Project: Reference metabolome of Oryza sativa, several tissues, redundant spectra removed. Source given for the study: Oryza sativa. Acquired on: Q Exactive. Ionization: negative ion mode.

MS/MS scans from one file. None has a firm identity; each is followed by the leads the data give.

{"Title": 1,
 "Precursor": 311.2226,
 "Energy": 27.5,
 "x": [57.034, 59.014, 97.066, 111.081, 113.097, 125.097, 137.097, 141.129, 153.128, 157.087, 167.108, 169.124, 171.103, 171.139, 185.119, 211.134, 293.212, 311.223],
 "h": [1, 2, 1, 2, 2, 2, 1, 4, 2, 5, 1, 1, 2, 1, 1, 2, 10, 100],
 "annotation": ["C3H5O-", "C2H3O2-", "C6H9O-", "C7H11O-", "C7H13O- (C11H18O3 lost)", "C8H13O- (C10H18O3 lost)", "C9H13O- (C9H18O3 lost)", "C9H17O- (C9H14O3 lost)", "C10H17O- (C8H14O3 lost)", "C8H13O3- (C10H18O lost)", "C10H15O2- (C8H16O2 lost)", "C10H17O2- (C8H14O2 lost)", "C9H15O3- (C9H16O lost)", "C10H19O2- (C8H12O2 lost)", "C10H17O3- (C8H14O lost)", "C12H19O3- (C6H12O lost)", "C18H29O3- (H2O lost)", "C18H31O4- precursor"]}
Call: Tentative composition C18H31O4-. This spectrum alone may not be enough to confirm it.

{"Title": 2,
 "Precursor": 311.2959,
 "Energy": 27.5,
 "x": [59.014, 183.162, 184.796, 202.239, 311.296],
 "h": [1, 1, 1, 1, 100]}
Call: Ion C20H39O2-, likely [M-H]- of C20H40O2; structure open.

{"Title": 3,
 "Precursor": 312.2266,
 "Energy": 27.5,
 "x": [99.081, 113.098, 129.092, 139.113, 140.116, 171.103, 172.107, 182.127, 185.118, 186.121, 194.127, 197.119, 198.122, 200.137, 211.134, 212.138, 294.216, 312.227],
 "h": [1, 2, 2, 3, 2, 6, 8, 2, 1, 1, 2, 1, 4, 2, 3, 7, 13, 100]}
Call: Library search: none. No confident formula. Neutral losses: H2O to 294.216. Fragments with one fitting formula: 129.092 C7H13O2-, 113.098 C7H13O-.

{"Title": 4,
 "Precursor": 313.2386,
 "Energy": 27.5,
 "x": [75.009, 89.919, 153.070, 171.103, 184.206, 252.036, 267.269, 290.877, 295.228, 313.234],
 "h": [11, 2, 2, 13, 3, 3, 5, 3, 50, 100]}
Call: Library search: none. Tentative formulas, best first: C18H33O4- (score 0.94, explains 57%). Assuming C18H33O4-: peaks explained: 295.228 C18H31O3-, 171.103 C9H15O3-, 75.009 C2H3O3-. Neutral losses: H2O to 295.228.

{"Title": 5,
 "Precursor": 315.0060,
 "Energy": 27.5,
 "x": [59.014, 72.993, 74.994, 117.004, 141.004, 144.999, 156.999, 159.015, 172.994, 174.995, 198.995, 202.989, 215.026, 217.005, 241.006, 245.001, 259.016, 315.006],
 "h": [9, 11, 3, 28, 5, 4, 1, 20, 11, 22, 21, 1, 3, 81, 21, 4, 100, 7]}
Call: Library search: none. Tentative formulas, best first: C7H12N2O8PS- (score 0.09, explains 89%). Neutral losses: C2H2O3 to 241.006. Fragments with one fitting formula: 72.993 C2HO3-, 59.014 C2H3O2-.

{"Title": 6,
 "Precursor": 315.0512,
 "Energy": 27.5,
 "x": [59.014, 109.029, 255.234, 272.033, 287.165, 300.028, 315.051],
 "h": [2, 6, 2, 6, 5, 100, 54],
 "annotation": ["", "C6H5O2-", "", "", "", "C15H8O7-•", "C16H11O7- precursor"]}
Call: [M-H]- of C16H12O7; probably Isorhamnetin, COc1cc(-c2oc3cc(O)cc(O)c3c(=O)c2O)ccc1O or a near isomer. Likely class: Flavonoids.
Chance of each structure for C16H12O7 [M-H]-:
  0.35 Isorhamnetin, COc1cc(-c2oc3cc(O)cc(O)c3c(=O)c2O)ccc1O
  0.14 Tamarixetin, COc1ccc(-c2oc3cc(O)cc(O)c3c(=O)c2O)cc1O
  0.03 3-O-methylquercetin, COc1c(-c2ccc(O)c(O)c2)oc2cc(O)cc(O)c2c1=O
  0.48 something else

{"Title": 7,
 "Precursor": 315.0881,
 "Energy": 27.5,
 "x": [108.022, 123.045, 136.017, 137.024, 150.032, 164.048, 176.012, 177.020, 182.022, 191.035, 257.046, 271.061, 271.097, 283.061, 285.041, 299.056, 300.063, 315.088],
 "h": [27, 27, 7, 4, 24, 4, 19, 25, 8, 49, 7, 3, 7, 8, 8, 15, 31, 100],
 "annotation": ["C6H4O2-•", "C7H7O2- (C10H8O4 lost)", "C7H4O3-•", "C7H5O3- (C10H10O3 lost)", "C8H6O3-•", "", "", "C9H5O4- (C8H10O2 lost)", "C8H6O5-•", "C10H7O4- (C7H8O2 lost)", "C14H9O5- (C3H6O lost)", "C15H11O5- (C2H4O lost)", "C16H15O4- (CO2 lost)", "C16H11O5- (CH4O lost)", "C15H9O6- (C2H6 lost)", "C16H11O6- (CH4 lost)", "C16H12O6-•", "C17H15O6- precursor"]}
Call: Ion C17H15O6-, likely [M-H]- of C17H16O6; structure open.

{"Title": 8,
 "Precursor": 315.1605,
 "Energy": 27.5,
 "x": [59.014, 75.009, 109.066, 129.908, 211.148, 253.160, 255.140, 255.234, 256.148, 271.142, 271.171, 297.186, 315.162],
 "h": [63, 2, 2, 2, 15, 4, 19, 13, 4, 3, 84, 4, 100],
 "annotation": ["C2H3O2-", "", "", "", "C16H19- (C3H4O4 lost)", "C18H21O- (CH2O3 lost)", "C17H19O2- (C2H4O2 lost)", "", "", "", "C18H23O2- (CO2 lost)", "", "C19H23O4- precursor"]}
Call: Tentative composition C19H23O4-.

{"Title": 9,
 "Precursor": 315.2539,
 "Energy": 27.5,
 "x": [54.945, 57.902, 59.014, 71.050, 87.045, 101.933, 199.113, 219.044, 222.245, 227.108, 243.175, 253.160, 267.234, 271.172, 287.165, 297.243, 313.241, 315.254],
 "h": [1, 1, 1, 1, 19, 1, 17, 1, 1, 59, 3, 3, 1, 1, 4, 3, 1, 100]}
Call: Ion C18H35O4-, likely [M-H]- of C18H36O4; structure open.

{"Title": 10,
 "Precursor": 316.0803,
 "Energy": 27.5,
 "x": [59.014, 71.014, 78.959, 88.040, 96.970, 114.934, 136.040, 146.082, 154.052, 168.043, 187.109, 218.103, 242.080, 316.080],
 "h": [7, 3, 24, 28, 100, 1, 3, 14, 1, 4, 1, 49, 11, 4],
 "annotation": ["C2H3O2-", "", "O3P-", "C3H6NO2-", "H2O4P-", "", "", "C6H12NO3- (C3H7O6P lost)", "", "", "", "C9H16NO5- (H3PO4 lost)", "C7H17NO6P- (C2H2O3 lost)", "C9H19NO9P- precursor"]}
Call: Tentative composition C9H19NO9P-.

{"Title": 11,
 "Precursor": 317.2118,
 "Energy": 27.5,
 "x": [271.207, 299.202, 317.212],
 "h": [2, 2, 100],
 "annotation": ["C19H27O- (CH2O2 lost)", "C20H27O2- (H2O lost)", "C20H29O3- precursor"]}
Call: Composition C20H29O3-; not identified further.

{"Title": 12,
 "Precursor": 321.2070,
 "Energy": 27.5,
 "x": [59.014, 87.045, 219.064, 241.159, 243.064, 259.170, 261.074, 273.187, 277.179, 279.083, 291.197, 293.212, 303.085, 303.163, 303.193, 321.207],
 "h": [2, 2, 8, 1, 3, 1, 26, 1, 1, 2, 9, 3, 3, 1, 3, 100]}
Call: Composition C19H29O4-; not identified further.

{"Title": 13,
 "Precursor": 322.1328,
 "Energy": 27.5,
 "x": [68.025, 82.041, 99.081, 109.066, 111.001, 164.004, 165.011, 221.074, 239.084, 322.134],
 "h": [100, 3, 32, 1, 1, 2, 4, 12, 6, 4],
 "annotation": ["", "", "C6H11O-", "", "", "", "C9H6ClO- (C7H15N3O lost)", "C13H14ClO- (C3H7N3O lost)", "C13H16ClO2- (C3H5N3 lost)", "C16H21ClN3O2- precursor"]}
Call: [M-H]- of C16H22ClN3O2; probably CC(C)(C)C(O)(CC(O)c1ccc(Cl)cc1)Cn1cncn1 or a near isomer. Likely class: Benzene and substituted derivatives.
Chance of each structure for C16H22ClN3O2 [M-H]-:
  0.47 CC(C)(C)C(O)(CC(O)c1ccc(Cl)cc1)Cn1cncn1
  0.53 something else

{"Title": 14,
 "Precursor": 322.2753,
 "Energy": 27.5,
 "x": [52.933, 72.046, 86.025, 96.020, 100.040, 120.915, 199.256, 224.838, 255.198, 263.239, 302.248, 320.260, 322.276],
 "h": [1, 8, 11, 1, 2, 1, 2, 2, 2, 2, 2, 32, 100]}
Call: Composition C20H36NO2-; not identified further.

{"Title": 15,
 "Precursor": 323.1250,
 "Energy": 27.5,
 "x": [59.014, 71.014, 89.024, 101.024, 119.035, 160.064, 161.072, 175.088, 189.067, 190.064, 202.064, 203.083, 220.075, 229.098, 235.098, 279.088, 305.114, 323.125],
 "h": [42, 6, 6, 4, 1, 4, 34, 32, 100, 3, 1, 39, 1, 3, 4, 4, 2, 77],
 "annotation": ["C2H3O2-", "C3H3O2-", "C3H5O3-", "C4H5O3-", "", "", "C9H9N2O- (C6H10O5 lost)", "C10H11N2O- (C5H8O5 lost)", "C10H9N2O2- (*n1c(=O)c(=O)[nH]c2cc(C)c(C)cc21)", "", "", "C11H11N2O2- (*Cn1c(=O)c(=O)[nH]c2cc(C)c(C)cc21)", "", "", "", "", "", "C15H19N2O6- precursor"]}
Call: [M-H]- of C15H20N2O6, probably Quinoxalinedione + 2Methyl +, Cc1cc2[nH]c(=O)c(=O)n(CC(O)C(O)C(O)CO)c2cc1C. Likely class: Diazanaphthalenes.
Chance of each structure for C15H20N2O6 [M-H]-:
  0.83 Quinoxalinedione + 2Methyl +, Cc1cc2[nH]c(=O)c(=O)n(CC(O)C(O)C(O)CO)c2cc1C
  0.17 something else

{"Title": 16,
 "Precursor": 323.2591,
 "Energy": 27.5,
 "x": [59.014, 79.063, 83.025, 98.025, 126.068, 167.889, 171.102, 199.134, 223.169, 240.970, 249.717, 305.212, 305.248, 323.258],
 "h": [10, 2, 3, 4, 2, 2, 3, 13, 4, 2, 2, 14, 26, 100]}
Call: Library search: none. No confident formula. Neutral losses: H2O to 305.248. Fragments with one fitting formula: 98.025 C4H4NO2-, 83.025 C3H3N2O-, 59.014 C2H3O2-.

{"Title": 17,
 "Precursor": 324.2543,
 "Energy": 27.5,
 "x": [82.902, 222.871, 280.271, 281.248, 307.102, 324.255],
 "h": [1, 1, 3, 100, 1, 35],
 "annotation": ["", "", "", "C18H33O2- (HNCO lost)", "", "C19H34NO3- precursor"]}
Call: Ion C19H34NO3-, likely [M-H]- of C19H35NO3; structure open.

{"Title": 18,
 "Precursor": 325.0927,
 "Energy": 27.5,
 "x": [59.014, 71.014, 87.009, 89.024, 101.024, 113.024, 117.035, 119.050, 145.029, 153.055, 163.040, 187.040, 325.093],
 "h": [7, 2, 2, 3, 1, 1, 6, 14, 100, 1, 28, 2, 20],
 "annotation": ["C2H3O2-", "", "", "", "", "", "C8H5O-", "C8H7O-", "C9H5O2- (C6H12O6 lost)", "", "C9H7O3- (C6H10O5 lost)", "", "C15H17O8- precursor"]}
Call: [M-H]- of C15H18O8; a weak lead is O=C(C=Cc1ccc(O)cc1)OC1C(O)OC(CO)C(O)C1O or something close to it. Likely class: Cinnamic acids and derivatives.
Chance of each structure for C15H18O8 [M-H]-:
  0.22 O=C(C=Cc1ccc(O)cc1)OC1C(O)OC(CO)C(O)C1O
  0.03 O=C(C=Cc1ccc(O)cc1)OC1C(CO)OC(O)C(O)C1O
  0.75 something else

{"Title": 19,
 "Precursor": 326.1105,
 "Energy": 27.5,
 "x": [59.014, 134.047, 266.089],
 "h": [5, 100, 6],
 "annotation": ["C2H3O2-", "C5H4N5- deprotonated adenine", "C10H12N5O4- (C2H4O2 lost)"]}
Call: [M+CH3COO]- of C10H13N5O4, probably Adenosine, Nc1ncnc2c1ncn2C1OC(CO)C(O)C1O. Likely class: Purine nucleosides.
Chance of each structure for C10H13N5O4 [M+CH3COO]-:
  0.72 Adenosine, Nc1ncnc2c1ncn2C1OC(CO)C(O)C1O
  0.28 something else

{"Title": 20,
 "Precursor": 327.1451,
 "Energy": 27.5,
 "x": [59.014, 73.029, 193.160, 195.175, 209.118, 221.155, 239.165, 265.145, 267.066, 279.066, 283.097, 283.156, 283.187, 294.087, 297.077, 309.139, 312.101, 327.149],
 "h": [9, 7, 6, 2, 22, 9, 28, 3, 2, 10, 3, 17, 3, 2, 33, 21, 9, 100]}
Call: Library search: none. No confident formula. Neutral losses: CO2 to 283.156. Fragments with one fitting formula: 73.029 C3H5O2-, 59.014 C2H3O2-.

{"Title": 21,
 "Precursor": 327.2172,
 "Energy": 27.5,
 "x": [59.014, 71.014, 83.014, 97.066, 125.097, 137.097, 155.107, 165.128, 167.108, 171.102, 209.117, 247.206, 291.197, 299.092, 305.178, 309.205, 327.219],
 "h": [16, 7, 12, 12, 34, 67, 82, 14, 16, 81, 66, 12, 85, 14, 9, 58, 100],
 "annotation": ["C2H3O2-", "C3H3O2-", "C4H3O2-", "C6H9O-", "C8H13O-", "C9H13O- (C9H18O4 lost)", "C9H15O2- (C9H16O3 lost)", "C11H17O- (C7H14O4 lost)", "C10H15O2- (C8H16O3 lost)", "C9H15O3- (C9H16O2 lost)", "", "C17H27O- (CH4O4 lost)", "C18H27O3- (2 H2O lost)", "", "", "", "C18H31O5- precursor"]}
Call: Tentatively the lipid FA 18:2;O3 (C18H32O5, [M-H]-).

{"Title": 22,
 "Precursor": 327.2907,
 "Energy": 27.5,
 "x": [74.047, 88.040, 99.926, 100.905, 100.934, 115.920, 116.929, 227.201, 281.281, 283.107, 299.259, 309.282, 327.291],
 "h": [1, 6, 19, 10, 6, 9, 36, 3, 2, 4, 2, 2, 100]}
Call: Tentative composition C20H39O3-.

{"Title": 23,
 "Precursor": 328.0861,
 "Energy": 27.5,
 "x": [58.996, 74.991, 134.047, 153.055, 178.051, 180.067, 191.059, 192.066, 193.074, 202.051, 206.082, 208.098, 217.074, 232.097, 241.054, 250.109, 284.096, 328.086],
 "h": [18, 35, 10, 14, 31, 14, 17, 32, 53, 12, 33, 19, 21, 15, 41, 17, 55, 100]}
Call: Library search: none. Tentative formulas, best first: C14H18NO6S- (score 0.89, explains 97%). The first would be C14H19NO6S as [M-H]-. Assuming C14H18NO6S-: fragment formulas: 284.096 C13H18NO4S-, 250.109 C13H16NO4-, 241.054 C11H13O4S-, 232.097 C13H14NO3-, 208.098 C11H14NO3-, 206.082 C11H12NO3-, 202.051 C11H8NO3-, 192.066 C10H10NO3-, 180.067 C9H10NO3-, 178.051 C9H8NO3-, 153.055 C8H9O3-, 74.991 C2H3OS-, 58.996 C2H3S-. Neutral losses: CO2 to 284.096.

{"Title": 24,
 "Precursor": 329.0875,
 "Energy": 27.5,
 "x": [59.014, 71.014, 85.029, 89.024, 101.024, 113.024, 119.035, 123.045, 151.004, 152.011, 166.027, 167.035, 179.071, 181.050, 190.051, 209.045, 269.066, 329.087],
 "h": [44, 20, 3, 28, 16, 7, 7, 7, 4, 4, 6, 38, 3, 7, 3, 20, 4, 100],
 "annotation": ["C2H3O2-", "C3H3O2-", "C4H5O2-", "C3H5O3-", "C4H5O3-", "C5H5O3-", "C4H7O4-", "C7H7O2-", "", "", "C8H6O4-•", "C8H7O4- (C6H10O5 lost)", "C10H11O3- (C4H6O6 lost)", "C9H9O4- (C5H8O5 lost)", "", "C10H9O5- (C4H8O4 lost)", "C12H13O7- (C2H4O2 lost)", "C14H17O9- precursor"]}
Call: [M-H]- of C14H18O9; a weak lead is COc1cc(C(=O)OCC2OC(O)C(O)C(O)C2O)ccc1O or something close to it.
Chance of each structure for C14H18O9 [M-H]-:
  0.32 COc1cc(C(=O)OCC2OC(O)C(O)C(O)C2O)ccc1O
  0.68 something else

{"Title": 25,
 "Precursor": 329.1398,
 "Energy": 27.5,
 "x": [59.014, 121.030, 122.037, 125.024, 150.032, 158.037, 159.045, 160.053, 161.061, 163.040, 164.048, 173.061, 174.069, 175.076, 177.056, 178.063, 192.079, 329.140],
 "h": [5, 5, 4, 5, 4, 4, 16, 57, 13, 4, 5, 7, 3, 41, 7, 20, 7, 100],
 "annotation": ["C2H3O2-", "C7H5O2-", "", "C6H5O3-", "", "", "C10H7O2- (C9H14O3 lost)", "C10H8O2-•", "C10H9O2- (C9H12O3 lost)", "C9H7O3- (C10H14O2 lost)", "", "C11H9O2- (C8H12O3 lost)", "", "C11H11O2- (C8H10O3 lost)", "C10H9O3- (C9H12O2 lost)", "C10H10O3-•", "C11H12O3-•", "C19H21O5- precursor"]}
Call: [M-H]- of C19H22O5; a weak lead is Imperanene, COc1cc(C=CC(CO)Cc2ccc(O)c(OC)c2)ccc1O or something close to it.
Chance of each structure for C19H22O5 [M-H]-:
  0.35 Imperanene, COc1cc(C=CC(CO)Cc2ccc(O)c(OC)c2)ccc1O
  0.65 something else
